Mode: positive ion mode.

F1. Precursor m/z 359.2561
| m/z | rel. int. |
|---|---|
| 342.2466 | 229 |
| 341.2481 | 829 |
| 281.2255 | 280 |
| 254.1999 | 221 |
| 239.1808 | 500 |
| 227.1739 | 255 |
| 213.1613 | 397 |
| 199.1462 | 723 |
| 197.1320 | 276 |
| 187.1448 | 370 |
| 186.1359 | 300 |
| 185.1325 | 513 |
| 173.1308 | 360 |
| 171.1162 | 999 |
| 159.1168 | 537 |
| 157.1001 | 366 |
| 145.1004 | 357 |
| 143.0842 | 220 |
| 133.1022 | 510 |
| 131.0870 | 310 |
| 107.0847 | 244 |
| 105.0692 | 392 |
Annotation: Likely Norcholic acid, CC(CC(=O)O)C1CCC2C3C(O)CC4CC(O)CCC4(C)C3CC(O)C12C (C23H38O5, [M+H-2H2O]+). Eluted at 5.1 min.

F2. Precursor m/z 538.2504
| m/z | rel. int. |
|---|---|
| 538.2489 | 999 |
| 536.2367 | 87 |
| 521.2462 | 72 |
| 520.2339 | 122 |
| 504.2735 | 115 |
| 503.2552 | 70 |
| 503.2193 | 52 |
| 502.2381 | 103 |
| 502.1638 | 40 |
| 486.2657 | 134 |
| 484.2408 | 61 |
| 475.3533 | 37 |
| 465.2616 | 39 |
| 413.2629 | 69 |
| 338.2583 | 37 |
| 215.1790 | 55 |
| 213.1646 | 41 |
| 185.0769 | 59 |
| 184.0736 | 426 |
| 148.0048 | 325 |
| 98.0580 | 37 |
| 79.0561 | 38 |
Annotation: No annotation. Eluted at 5.3 min.

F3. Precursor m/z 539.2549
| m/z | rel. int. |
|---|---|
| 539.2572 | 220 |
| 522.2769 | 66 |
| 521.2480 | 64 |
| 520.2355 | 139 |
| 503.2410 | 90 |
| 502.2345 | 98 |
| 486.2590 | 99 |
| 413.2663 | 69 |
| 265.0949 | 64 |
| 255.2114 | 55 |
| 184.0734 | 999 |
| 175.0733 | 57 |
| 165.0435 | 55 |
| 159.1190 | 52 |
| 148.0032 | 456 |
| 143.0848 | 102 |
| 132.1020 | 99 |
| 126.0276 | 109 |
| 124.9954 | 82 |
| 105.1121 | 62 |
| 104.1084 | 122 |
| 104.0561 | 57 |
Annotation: Small ions: 143.0848 C11H11+, 132.1020 C6H14NO2+. Eluted at 5.4 min.

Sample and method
Organism: Mus musculus
Instrument: maXis 4G
Preparation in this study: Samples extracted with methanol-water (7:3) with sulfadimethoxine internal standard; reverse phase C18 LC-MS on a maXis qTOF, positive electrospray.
Material: gallbladder
Extract: methanol-water (7:3)
Treatment: glycocholic acid gavage
Project: Bile acids gavage experiment
